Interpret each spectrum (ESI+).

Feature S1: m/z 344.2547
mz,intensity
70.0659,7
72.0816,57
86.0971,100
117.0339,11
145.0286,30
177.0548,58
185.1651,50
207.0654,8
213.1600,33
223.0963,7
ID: [M+H]+ of C17H33N3O4; a weak lead is Val-Leu-Ile, CCC(C)C(NC(=O)C(CC(C)C)NC(=O)C(N)C(C)C)C(=O)O or something close to it. Energy setting: 27.5.
Candidates for C17H33N3O4 [M+H]+, with the chance of each: Val-Ile-Ile, CCC(C)C(NC(=O)C(NC(=O)C(N)C(C)C)C(C)CC)C(=O)O 6% | Val-Ile-Leu, CCC(C)C(NC(=O)C(N)C(C)C)C(=O)NC(CC(C)C)C(=O)O 4% | Val-Leu-Ile, CCC(C)C(NC(=O)C(CC(C)C)NC(=O)C(N)C(C)C)C(=O)O 3% | not listed 87%
Peak formulas, by exact mass: m/z 70.0659 C4H8N+ | m/z 72.0816 C4H10N+ | m/z 86.0971 C5H12N+ | m/z 117.0339 C8H5O+ | m/z 145.0286 C9H5O2+ | m/z 177.0548 C10H9O3+ | m/z 185.1651 C10H21N2O+ | m/z 213.1600 C11H21N2O2+

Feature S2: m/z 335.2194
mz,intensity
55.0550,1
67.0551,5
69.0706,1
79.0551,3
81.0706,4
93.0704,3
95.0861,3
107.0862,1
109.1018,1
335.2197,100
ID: Ion C18H32NaO4+, likely [M+Na]+ of C18H32O4; structure open. Energy setting: 27.5.
Peak formulas, by exact mass: m/z 55.0550 C4H7+ | m/z 67.0551 C5H7+ | m/z 69.0706 C5H9+ | m/z 79.0551 C6H7+ | m/z 81.0706 C6H9+ | m/z 93.0704 C7H9+ | m/z 95.0861 C7H11+ | m/z 107.0862 C8H11+ | m/z 109.1018 C8H13+ | m/z 335.2197 C18H32NaO4+ precursor

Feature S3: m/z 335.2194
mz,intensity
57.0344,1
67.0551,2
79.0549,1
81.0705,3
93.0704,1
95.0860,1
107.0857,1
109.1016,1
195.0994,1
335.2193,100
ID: Ion C18H32NaO4+, likely [M+Na]+ of C18H32O4; structure open. Energy setting: 27.5.
Peak formulas, by exact mass: m/z 57.0344 C3H5O+ | m/z 67.0551 C5H7+ | m/z 79.0549 C6H7+ | m/z 81.0705 C6H9+ | m/z 93.0704 C7H9+ | m/z 95.0860 C7H11+ | m/z 107.0857 C8H11+ | m/z 109.1016 C8H13+ | m/z 195.0994 C9H16NaO3+ | m/z 335.2193 C18H32NaO4+ precursor

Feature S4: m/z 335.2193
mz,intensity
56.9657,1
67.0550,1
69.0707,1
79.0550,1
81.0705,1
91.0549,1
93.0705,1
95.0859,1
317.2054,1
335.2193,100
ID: Best ion formula, uncertain: C18H32NaO4+. Energy setting: 27.5.
Peak formulas, by exact mass: m/z 67.0550 C5H7+ | m/z 69.0707 C5H9+ | m/z 79.0550 C6H7+ | m/z 81.0705 C6H9+ | m/z 91.0549 C7H7+ | m/z 93.0705 C7H9+ | m/z 95.0859 C7H11+ | m/z 335.2193 C18H32NaO4+ precursor

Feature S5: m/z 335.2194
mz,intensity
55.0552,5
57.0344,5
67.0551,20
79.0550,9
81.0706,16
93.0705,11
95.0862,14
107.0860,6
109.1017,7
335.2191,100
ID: Ion C18H32NaO4+, likely [M+Na]+ of C18H32O4; structure open. Energy setting: 27.5.
Peak formulas, by exact mass: m/z 55.0552 C4H7+ | m/z 57.0344 C3H5O+ | m/z 67.0551 C5H7+ | m/z 79.0550 C6H7+ | m/z 81.0706 C6H9+ | m/z 93.0705 C7H9+ | m/z 95.0862 C7H11+ | m/z 107.0860 C8H11+ | m/z 109.1017 C8H13+ | m/z 335.2191 C18H32NaO4+ precursor

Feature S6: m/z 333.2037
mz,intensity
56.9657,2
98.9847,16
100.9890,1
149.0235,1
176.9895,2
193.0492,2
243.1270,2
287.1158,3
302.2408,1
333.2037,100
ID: Best ion formula, uncertain: C18H30NaO4+. Energy setting: 27.5.

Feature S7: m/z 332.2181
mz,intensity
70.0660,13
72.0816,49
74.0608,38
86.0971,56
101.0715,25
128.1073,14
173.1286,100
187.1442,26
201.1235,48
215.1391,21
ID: Ion C15H30N3O5+, likely [M+H]+ of C15H29N3O5; structure open. Energy setting: 27.5.
Candidates for C15H29N3O5 [M+H]+, with the chance of each: Thr-Val-Leu, CC(C)CC(NC(=O)C(NC(=O)C(N)C(C)O)C(C)C)C(=O)O 20% | Thr-Val-Ile, CCC(C)C(NC(=O)C(NC(=O)C(N)C(C)O)C(C)C)C(=O)O 14% | not listed 66%
Peak formulas, by exact mass: m/z 70.0660 C4H8N+ | m/z 72.0816 C4H10N+ | m/z 74.0608 C3H8NO+ | m/z 86.0971 C5H12N+ | m/z 101.0715 C4H9N2O+ | m/z 128.1073 C7H14NO+ | m/z 173.1286 C8H17N2O2+ | m/z 187.1442 C9H19N2O2+ | m/z 201.1235 C9H17N2O3+ | m/z 215.1391 C10H19N2O3+

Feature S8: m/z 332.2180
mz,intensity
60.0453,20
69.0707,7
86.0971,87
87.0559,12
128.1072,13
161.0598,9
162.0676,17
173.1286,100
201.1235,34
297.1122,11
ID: [M+H]+ of C15H29N3O5; a weak lead is Ser-Ile-Leu, CCC(C)C(NC(=O)C(N)CO)C(=O)NC(CC(C)C)C(=O)O or something close to it. Likely class: Carboxylic acids and derivatives. Energy setting: 27.5.
Candidates for C15H29N3O5 [M+H]+, with the chance of each: Ser-Ile-Ile, CCC(C)C(NC(=O)C(NC(=O)C(N)CO)C(C)CC)C(=O)O 16% | Ser-Ile-Leu, CCC(C)C(NC(=O)C(N)CO)C(=O)NC(CC(C)C)C(=O)O 10% | Ser-Leu-Leu, CC(C)CC(NC(=O)C(CC(C)C)NC(=O)C(N)CO)C(=O)O 4% | Ser-Leu-Ile, CCC(C)C(NC(=O)C(CC(C)C)NC(=O)C(N)CO)C(=O)O 4% | not listed 66%
Peak formulas, by exact mass: m/z 60.0453 C2H6NO+ | m/z 69.0707 C5H9+ | m/z 86.0971 C5H12N+ | m/z 87.0559 C3H7N2O+ | m/z 128.1072 C7H14NO+ | m/z 161.0598 C10H9O2+ | m/z 162.0676 C10H10O2+• | m/z 173.1286 C8H17N2O2+ | m/z 201.1235 C9H17N2O3+

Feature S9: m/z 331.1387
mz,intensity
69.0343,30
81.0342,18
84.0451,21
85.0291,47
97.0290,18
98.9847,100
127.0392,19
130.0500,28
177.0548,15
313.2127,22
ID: Best ion formula, uncertain: C15H23O8+. Energy setting: 27.5.

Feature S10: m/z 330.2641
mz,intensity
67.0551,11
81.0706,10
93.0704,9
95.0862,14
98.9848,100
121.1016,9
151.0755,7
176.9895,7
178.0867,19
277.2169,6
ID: Ion C18H36NO4+, likely [M+NH4]+ of C18H32O4; structure open. Much of the strong signal is not assigned to this ion. Energy setting: 27.5.

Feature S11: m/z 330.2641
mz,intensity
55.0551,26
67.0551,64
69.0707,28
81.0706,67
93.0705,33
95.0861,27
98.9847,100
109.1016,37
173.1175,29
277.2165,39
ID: Ion C18H36NO4+, likely [M+NH4]+ of C18H32O4; structure open. Energy setting: 27.5.
Peak formulas, by exact mass: m/z 55.0551 C4H7+ | m/z 67.0551 C5H7+ | m/z 69.0707 C5H9+ | m/z 81.0706 C6H9+ | m/z 93.0705 C7H9+ | m/z 95.0861 C7H11+ | m/z 109.1016 C8H13+ | m/z 173.1175 C9H17O3+ | m/z 277.2165 C18H29O2+ (2 H2O + NH3 lost)

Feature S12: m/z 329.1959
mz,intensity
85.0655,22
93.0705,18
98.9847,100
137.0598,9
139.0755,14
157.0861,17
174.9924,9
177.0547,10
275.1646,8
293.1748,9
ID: Ion C17H29O6+, likely [M+H]+ of C17H28O6; structure open. Much of the strong signal is not assigned to this ion. Energy setting: 27.5.

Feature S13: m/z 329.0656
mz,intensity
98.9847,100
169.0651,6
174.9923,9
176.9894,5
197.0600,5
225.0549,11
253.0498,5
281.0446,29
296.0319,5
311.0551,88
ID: Ion C17H13O7+, likely [M+H]+ of C17H12O7; structure open. Energy setting: 27.5.
Peak formulas, by exact mass: m/z 169.0651 C12H9O+ | m/z 197.0600 C13H9O2+ | m/z 225.0549 C14H9O3+ | m/z 253.0498 C15H9O4+ (C2H4O3 lost) | m/z 281.0446 C16H9O5+ (CH4O2 lost) | m/z 311.0551 C17H11O6+ (H2O lost)

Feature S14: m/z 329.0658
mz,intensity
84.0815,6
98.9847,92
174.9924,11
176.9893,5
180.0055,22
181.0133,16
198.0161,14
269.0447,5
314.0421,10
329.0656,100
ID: Ion formula C17H13O7+; adduct and structure open. Energy setting: 27.5.

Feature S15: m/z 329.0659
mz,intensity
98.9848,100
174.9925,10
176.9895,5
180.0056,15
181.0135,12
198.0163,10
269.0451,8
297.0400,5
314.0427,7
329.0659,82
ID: Ion formula C17H13O7+; adduct and structure open. Energy setting: 27.5.

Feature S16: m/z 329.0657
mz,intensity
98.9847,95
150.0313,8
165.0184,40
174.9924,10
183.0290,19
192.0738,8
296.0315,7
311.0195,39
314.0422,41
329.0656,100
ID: Best ion formula, uncertain: C17H13O7+. Energy setting: 27.5.

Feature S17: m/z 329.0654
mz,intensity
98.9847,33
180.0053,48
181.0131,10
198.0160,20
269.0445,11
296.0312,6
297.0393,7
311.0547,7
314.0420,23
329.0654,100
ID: [M+H]+ of C17H12O7; a weak lead is 5,3'-Dihydroxy-2'-methoxy-6,7-methylenedioxyisoflavone, COc1c(O)cccc1-c1coc2cc3c(c(O)c2c1=O)OCO3 or something close to it. Likely class: Isoflavonoids. Energy setting: 27.5.
Candidates for C17H12O7 [M+H]+, with the chance of each: COc1cccc(-c2coc3cc4c(c(O)c3c2=O)OCO4)c1O (in silico) 7% | COc1cccc(-c2c(O)oc3cc4c(c(O)c3c2=O)OCO4)c1 6% | COc1cc(-c2coc3cc4c(c(O)c3c2=O)OCO4)ccc1O 6% | 5,3'-Dihydroxy-2'-methoxy-6,7-methylenedioxyisoflavone, COc1c(O)cccc1-c1coc2cc3c(c(O)c2c1=O)OCO3 5% | not listed 76%
Peak formulas, by exact mass: m/z 181.0131 C8H5O5+ | m/z 198.0160 C8H6O6+• | m/z 269.0445 C15H9O5+ (C2H4O2 lost) | m/z 297.0393 C16H9O6+ (CH4O lost) | m/z 311.0547 C17H11O6+ (H2O lost) | m/z 314.0420 C16H10O7+• | m/z 329.0654 C17H13O7+ precursor

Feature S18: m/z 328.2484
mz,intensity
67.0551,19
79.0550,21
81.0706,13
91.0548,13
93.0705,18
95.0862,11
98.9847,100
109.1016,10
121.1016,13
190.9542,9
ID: Ion C18H34NO4+, likely [M+NH4]+ of C18H30O4; structure open. Energy setting: 27.5.
Peak formulas, by exact mass: m/z 67.0551 C5H7+ | m/z 79.0550 C6H7+ | m/z 81.0706 C6H9+ | m/z 91.0548 C7H7+ | m/z 93.0705 C7H9+ | m/z 95.0862 C7H11+ | m/z 109.1016 C8H13+ | m/z 121.1016 C9H13+

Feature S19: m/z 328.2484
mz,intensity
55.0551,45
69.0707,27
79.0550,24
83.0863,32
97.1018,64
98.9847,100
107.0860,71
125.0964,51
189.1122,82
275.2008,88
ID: Ion formula C18H34NO4+; adduct and structure open. Energy setting: 27.5.
Peak formulas, by exact mass: m/z 55.0551 C4H7+ | m/z 69.0707 C5H9+ | m/z 79.0550 C6H7+ | m/z 83.0863 C6H11+ | m/z 97.1018 C7H13+ | m/z 107.0860 C8H11+ | m/z 125.0964 C8H13O+ | m/z 189.1122 C9H17O4+ | m/z 275.2008 C18H27O2+ (2 H2O + NH3 lost)

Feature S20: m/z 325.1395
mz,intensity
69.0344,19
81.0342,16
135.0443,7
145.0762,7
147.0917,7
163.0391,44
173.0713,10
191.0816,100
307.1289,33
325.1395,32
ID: [M+H]+ of C15H20N2O6, probably Quinoxalinedione + 2Methyl +, Cc1cc2[nH]c(=O)c(=O)n(CC(O)C(O)C(O)CO)c2cc1C. Likely class: Diazanaphthalenes. Energy setting: 27.5.
Candidates for C15H20N2O6 [M+H]+, with the chance of each: Quinoxalinedione + 2Methyl +, Cc1cc2[nH]c(=O)c(=O)n(CC(O)C(O)C(O)CO)c2cc1C 75% | not listed 25%
Peak formulas, by exact mass: m/z 69.0344 C4H5O+ | m/z 81.0342 C5H5O+ | m/z 135.0443 C8H7O2+ | m/z 145.0762 C9H9N2+ | m/z 147.0917 C9H11N2+ | m/z 163.0391 C9H7O3+ | m/z 173.0713 C10H9N2O+ | m/z 191.0816 C10H11N2O2+ | m/z 307.1289 C15H19N2O5+ (H2O lost) | m/z 325.1395 C15H21N2O6+ precursor

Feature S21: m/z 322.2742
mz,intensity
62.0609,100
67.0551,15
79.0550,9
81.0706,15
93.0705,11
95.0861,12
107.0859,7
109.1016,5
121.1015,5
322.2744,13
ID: A weak lead: NAE 18:3, C20H35NO2, [M+H]+. Energy setting: 27.5.
Peak formulas, by exact mass: m/z 62.0609 C2H8NO+ | m/z 67.0551 C5H7+ | m/z 79.0550 C6H7+ | m/z 81.0706 C6H9+ | m/z 93.0705 C7H9+ | m/z 95.0861 C7H11+ | m/z 107.0859 C8H11+ | m/z 109.1016 C8H13+ | m/z 121.1015 C9H13+ | m/z 322.2744 C20H36NO2+ precursor

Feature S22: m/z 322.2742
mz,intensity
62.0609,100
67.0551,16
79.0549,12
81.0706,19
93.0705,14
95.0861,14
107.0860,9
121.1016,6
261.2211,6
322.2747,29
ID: A weak lead: NAE 18:3, C20H35NO2, [M+H]+. Energy setting: 27.5.
Peak formulas, by exact mass: m/z 62.0609 C2H8NO+ | m/z 67.0551 C5H7+ | m/z 79.0549 C6H7+ | m/z 81.0706 C6H9+ | m/z 93.0705 C7H9+ | m/z 95.0861 C7H11+ | m/z 107.0860 C8H11+ | m/z 121.1016 C9H13+ | m/z 261.2211 C18H29O+ (C2H7NO lost) | m/z 322.2747 C20H36NO2+ precursor

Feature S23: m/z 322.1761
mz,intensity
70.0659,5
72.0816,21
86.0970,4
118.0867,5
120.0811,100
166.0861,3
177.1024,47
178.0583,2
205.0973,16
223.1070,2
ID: [M+H]+ of C16H23N3O4; probably Gly-Phe-Val, CC(C)C(NC(=O)C(Cc1ccccc1)NC(=O)CN)C(=O)O or a near isomer. Likely class: Carboxylic acids and derivatives. Energy setting: 27.5.
Candidates for C16H23N3O4 [M+H]+, with the chance of each: Gly-Phe-Val, CC(C)C(NC(=O)C(Cc1ccccc1)NC(=O)CN)C(=O)O 74% | not listed 26%
Peak formulas, by exact mass: m/z 70.0659 C4H8N+ | m/z 72.0816 C4H10N+ | m/z 118.0867 C5H12NO2+ | m/z 120.0811 C8H10N+ | m/z 177.1024 C10H13N2O+ | m/z 205.0973 C11H13N2O2+

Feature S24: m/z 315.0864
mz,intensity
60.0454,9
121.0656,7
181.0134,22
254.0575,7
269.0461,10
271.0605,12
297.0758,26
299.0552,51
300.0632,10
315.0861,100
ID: [M+H]+ of C17H14O6; probably 4'-methylchrysoeriol, COc1ccc(-c2cc(=O)c3c(O)cc(O)cc3o2)cc1OC or a near isomer. Energy setting: 27.5.
Candidates for C17H14O6 [M+H]+, with the chance of each: 4'-methylchrysoeriol, COc1ccc(-c2cc(=O)c3c(O)cc(O)cc3o2)cc1OC 28% | Velutin, COc1cc(O)c2c(=O)cc(-c3ccc(O)c(OC)c3)oc2c1 6% | not listed 66%
Peak formulas, by exact mass: m/z 121.0656 C8H9O+ | m/z 181.0134 C8H5O5+ | m/z 254.0575 C15H10O4+• | m/z 271.0605 C15H11O5+ (C2H4O lost) | m/z 297.0758 C17H13O5+ (H2O lost) | m/z 299.0552 C16H11O6+ (CH4 lost) | m/z 300.0632 C16H12O6+• | m/z 315.0861 C17H15O6+ precursor

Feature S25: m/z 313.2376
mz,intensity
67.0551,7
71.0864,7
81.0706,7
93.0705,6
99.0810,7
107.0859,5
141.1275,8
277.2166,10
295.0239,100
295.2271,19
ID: Ion formula C18H33O4+; adduct and structure open. Much of the strong signal is not assigned to this ion. Energy setting: 27.5.

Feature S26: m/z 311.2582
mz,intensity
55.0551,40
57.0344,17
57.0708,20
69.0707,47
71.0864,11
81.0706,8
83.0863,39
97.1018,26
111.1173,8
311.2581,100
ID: A weak lead: MG 16:1, C19H36O4, [M+H-H2O]+. Energy setting: 27.5.
Peak formulas, by exact mass: m/z 55.0551 C4H7+ | m/z 57.0344 C3H5O+ | m/z 57.0708 C4H9+ | m/z 69.0707 C5H9+ | m/z 71.0864 C5H11+ | m/z 81.0706 C6H9+ | m/z 83.0863 C6H11+ | m/z 97.1018 C7H13+ | m/z 111.1173 C8H15+ | m/z 311.2581 C19H35O3+ precursor

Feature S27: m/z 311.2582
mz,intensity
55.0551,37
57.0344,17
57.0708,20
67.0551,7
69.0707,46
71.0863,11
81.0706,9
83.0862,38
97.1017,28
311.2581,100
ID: A weak lead: MG 16:1, C19H36O4, [M+H-H2O]+. Energy setting: 27.5.
Peak formulas, by exact mass: m/z 55.0551 C4H7+ | m/z 57.0344 C3H5O+ | m/z 57.0708 C4H9+ | m/z 67.0551 C5H7+ | m/z 69.0707 C5H9+ | m/z 71.0863 C5H11+ | m/z 81.0706 C6H9+ | m/z 83.0862 C6H11+ | m/z 97.1017 C7H13+ | m/z 311.2581 C19H35O3+ precursor

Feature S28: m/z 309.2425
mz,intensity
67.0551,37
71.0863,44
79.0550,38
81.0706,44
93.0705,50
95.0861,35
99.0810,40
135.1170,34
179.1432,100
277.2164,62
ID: A weak lead: FA 18:3;O methyl ester, C19H32O3, [M+H]+. Energy setting: 27.5.
Peak formulas, by exact mass: m/z 67.0551 C5H7+ | m/z 71.0863 C5H11+ | m/z 79.0550 C6H7+ | m/z 81.0706 C6H9+ | m/z 93.0705 C7H9+ | m/z 95.0861 C7H11+ | m/z 99.0810 C6H11O+ | m/z 135.1170 C10H15+ | m/z 179.1432 C12H19O+ | m/z 277.2164 C18H29O2+ (CH4O lost)

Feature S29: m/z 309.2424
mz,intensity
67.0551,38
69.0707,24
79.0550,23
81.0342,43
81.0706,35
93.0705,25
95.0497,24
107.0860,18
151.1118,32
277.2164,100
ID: A weak lead: FA 18:3;O methyl ester, C19H32O3, [M+H]+. Energy setting: 27.5.
Peak formulas, by exact mass: m/z 67.0551 C5H7+ | m/z 69.0707 C5H9+ | m/z 79.0550 C6H7+ | m/z 81.0342 C5H5O+ | m/z 81.0706 C6H9+ | m/z 93.0705 C7H9+ | m/z 95.0497 C6H7O+ | m/z 107.0860 C8H11+ | m/z 151.1118 C10H15O+ | m/z 277.2164 C18H29O2+ (CH4O lost)

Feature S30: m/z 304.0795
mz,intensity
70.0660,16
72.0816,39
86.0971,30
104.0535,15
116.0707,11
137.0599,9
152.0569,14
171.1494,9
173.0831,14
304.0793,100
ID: Low-mass fragments fit 116.0707 C5H10NO2+, 86.0971 C5H12N+. Possible markers: 86.0971 (leucine or isoleucine immonium). No formula scored well. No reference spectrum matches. Energy setting: 27.5.

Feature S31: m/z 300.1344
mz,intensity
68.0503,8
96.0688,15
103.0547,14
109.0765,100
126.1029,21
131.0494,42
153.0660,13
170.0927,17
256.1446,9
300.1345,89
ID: [M+H]+ of C16H17N3O3, probably Cn1cncc1CC(NC(=O)C=Cc1ccccc1)C(=O)O. Likely class: Carboxylic acids and derivatives. Energy setting: 27.5.
Candidates for C16H17N3O3 [M+H]+, with the chance of each: Cn1cncc1CC(NC(=O)C=Cc1ccccc1)C(=O)O 71% | not listed 29%
Peak formulas, by exact mass: m/z 68.0503 C4H6N+ | m/z 103.0547 C8H7+ | m/z 109.0765 C6H9N2+ | m/z 126.1029 C6H12N3+ | m/z 131.0494 C9H7O+ | m/z 153.0660 C7H9N2O2+ | m/z 170.0927 C7H12N3O2+ | m/z 256.1446 C15H18N3O+ (CO2 lost) | m/z 300.1345 C16H18N3O3+ precursor

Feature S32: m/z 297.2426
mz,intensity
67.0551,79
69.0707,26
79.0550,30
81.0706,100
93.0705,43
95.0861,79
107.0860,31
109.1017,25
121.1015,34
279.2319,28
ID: A weak lead: FA 18:1;O2, C18H34O4, [M+H-H2O]+. Energy setting: 27.5.
Peak formulas, by exact mass: m/z 67.0551 C5H7+ | m/z 69.0707 C5H9+ | m/z 79.0550 C6H7+ | m/z 81.0706 C6H9+ | m/z 93.0705 C7H9+ | m/z 95.0861 C7H11+ | m/z 107.0860 C8H11+ | m/z 109.1017 C8H13+ | m/z 121.1015 C9H13+ | m/z 279.2319 C18H31O2+ (H2O lost)

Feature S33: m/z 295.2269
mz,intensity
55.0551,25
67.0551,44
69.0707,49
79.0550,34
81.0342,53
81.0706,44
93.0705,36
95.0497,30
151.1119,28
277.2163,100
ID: A weak lead: FA 18:3;O, C18H30O3, [M+H]+. Energy setting: 27.5.
Peak formulas, by exact mass: m/z 55.0551 C4H7+ | m/z 67.0551 C5H7+ | m/z 69.0707 C5H9+ | m/z 79.0550 C6H7+ | m/z 81.0342 C5H5O+ | m/z 81.0706 C6H9+ | m/z 93.0705 C7H9+ | m/z 95.0497 C6H7O+ | m/z 151.1119 C10H15O+ | m/z 277.2163 C18H29O2+ (H2O lost)

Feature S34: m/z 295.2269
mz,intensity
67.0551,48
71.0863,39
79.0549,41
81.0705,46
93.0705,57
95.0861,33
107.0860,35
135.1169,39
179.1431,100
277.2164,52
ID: A weak lead: FA 18:3;O, C18H30O3, [M+H]+. Energy setting: 27.5.
Peak formulas, by exact mass: m/z 67.0551 C5H7+ | m/z 71.0863 C5H11+ | m/z 79.0549 C6H7+ | m/z 81.0705 C6H9+ | m/z 93.0705 C7H9+ | m/z 95.0861 C7H11+ | m/z 107.0860 C8H11+ | m/z 135.1169 C10H15+ | m/z 179.1431 C12H19O+ | m/z 277.2164 C18H29O2+ (H2O lost)

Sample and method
Species named by the depositors: Bassia scoparia
Instrument: Q Exactive
Project: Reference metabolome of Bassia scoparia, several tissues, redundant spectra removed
